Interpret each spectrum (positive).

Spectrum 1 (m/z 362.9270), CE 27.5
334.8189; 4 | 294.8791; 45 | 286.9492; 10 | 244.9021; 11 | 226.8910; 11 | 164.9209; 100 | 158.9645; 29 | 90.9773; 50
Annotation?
Likely inorganic or metal-containing ion. The spectrum may be mixed. Retention 2072 s.

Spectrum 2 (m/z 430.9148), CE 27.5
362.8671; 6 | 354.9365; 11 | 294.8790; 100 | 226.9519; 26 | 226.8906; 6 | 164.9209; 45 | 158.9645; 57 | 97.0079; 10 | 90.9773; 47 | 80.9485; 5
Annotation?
Likely inorganic or metal-containing ion. The spectrum may be mixed. Retention 2072 s.

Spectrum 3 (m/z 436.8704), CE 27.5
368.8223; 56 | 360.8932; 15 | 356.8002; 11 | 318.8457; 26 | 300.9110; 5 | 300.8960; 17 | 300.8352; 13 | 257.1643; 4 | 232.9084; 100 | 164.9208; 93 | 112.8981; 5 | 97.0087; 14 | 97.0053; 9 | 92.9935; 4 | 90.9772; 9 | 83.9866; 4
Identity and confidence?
Likely inorganic or metal-containing ion. The spectrum may be mixed. Retention 2073 s.

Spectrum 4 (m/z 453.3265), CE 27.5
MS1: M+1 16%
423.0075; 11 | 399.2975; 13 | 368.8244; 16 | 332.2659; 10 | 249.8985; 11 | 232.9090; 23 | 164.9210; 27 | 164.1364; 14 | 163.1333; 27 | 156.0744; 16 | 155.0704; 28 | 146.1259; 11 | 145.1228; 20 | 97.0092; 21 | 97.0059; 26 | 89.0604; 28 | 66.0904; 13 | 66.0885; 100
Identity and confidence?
Composition C22H46NO8+; not identified further. What was isolated is the M+1 isotope of that ion. Retention 2073 s.

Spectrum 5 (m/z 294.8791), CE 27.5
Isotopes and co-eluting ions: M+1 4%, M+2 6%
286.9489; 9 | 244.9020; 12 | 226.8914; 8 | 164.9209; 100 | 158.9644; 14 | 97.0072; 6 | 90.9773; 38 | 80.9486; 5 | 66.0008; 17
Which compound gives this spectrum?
Likely inorganic or metal-containing ion. Retention 2074 s.

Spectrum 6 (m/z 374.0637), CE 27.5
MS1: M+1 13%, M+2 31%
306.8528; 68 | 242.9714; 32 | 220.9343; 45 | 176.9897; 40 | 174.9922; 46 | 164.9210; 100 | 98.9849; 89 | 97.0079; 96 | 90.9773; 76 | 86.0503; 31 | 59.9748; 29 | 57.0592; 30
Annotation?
Likely inorganic or metal-containing ion. Retention 2074 s.

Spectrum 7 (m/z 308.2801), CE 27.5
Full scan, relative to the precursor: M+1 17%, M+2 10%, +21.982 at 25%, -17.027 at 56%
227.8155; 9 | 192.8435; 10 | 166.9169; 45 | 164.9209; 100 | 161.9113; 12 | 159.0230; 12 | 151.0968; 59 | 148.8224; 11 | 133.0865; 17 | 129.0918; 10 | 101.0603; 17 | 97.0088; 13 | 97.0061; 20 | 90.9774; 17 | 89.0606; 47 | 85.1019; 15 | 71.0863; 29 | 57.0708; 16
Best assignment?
C16H38NO4+; most likely C16H34O4 as [M+NH4]+. No structure assigned. Much of the strong signal is not assigned to this ion. Retention 2076 s.

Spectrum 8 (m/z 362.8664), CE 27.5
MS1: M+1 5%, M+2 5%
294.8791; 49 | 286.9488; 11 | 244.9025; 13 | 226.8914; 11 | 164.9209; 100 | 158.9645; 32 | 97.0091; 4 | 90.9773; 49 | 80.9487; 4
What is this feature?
Likely inorganic or metal-containing ion. Retention 2077 s.

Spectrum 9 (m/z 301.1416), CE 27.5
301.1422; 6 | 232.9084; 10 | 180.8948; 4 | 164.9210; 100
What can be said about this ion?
Composition C16H22NaO4+; not identified further. This ion alone may not settle the call. Much of the strong signal is not assigned to this ion. The spectrum may be mixed. Retention 2078 s.

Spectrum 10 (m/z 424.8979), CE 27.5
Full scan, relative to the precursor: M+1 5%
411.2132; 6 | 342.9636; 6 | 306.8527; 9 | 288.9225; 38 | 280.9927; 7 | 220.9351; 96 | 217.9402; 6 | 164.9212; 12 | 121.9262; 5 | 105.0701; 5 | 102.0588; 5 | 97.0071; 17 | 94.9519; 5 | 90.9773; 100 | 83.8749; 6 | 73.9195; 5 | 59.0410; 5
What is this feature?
Likely inorganic or metal-containing ion. A better scan would help confirm this. Retention 2079 s.

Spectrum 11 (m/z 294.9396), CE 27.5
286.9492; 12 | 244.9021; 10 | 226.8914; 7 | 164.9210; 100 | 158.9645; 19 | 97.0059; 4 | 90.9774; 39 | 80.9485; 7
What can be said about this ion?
Likely inorganic or metal-containing ion. A better scan would help confirm this. The spectrum may be mixed. Retention 2080 s.

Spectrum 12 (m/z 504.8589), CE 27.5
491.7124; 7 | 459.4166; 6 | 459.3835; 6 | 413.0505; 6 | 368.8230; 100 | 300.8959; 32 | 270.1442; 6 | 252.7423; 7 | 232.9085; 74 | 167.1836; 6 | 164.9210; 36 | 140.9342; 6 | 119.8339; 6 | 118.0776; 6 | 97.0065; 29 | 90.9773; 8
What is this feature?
Likely inorganic or metal-containing ion. A better scan would help confirm this. The spectrum may be mixed. Retention 2080 s.

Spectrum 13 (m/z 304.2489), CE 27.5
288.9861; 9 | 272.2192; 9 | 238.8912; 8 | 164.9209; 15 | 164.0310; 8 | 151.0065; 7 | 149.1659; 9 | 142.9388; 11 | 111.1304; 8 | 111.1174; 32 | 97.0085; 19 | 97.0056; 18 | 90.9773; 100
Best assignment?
Best ion formula, uncertain: C16H34NO4+. A better scan would help confirm this. Much of the strong signal is not assigned to this ion. The spectrum may be mixed. Retention 2081 s.

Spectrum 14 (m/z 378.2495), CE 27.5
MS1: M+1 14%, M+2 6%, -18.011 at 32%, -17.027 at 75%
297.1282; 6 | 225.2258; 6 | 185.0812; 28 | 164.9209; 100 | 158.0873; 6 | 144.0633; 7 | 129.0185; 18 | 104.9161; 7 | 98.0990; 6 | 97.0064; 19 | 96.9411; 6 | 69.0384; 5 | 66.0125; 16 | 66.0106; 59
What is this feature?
Best ion formula, uncertain: C18H36NO7+. The call may need more than this one scan. Much of the strong signal is not assigned to this ion. Retention 2081 s.

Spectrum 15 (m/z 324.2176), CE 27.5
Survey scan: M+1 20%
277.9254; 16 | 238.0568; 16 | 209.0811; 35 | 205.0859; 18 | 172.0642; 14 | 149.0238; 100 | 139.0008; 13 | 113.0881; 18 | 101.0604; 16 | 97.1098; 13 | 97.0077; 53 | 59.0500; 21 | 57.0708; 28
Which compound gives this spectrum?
C18H30NO4+; most likely C18H26O4 as [M+NH4]+. No structure assigned. Class: Benzene and substituted derivatives. A better scan would help confirm this. Retention 2082 s.
Peak assignments: 57.0708 C4H9+; 59.0500 C3H7O+; 101.0604 C5H9O2+; 149.0238 C8H5O3+; 209.0811 C11H13O4+

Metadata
Organism: Homo sapiens
MS platform: Thermo Q Exactive Orbitrap
Sample: strain: TERT-hWA; extract: ACN phase; treatment: adipogenic differentiation cocktail; time: day 19; method: ACN phase; reversed phase C18; positive mode; material: Adipocyte spheroids
Dataset: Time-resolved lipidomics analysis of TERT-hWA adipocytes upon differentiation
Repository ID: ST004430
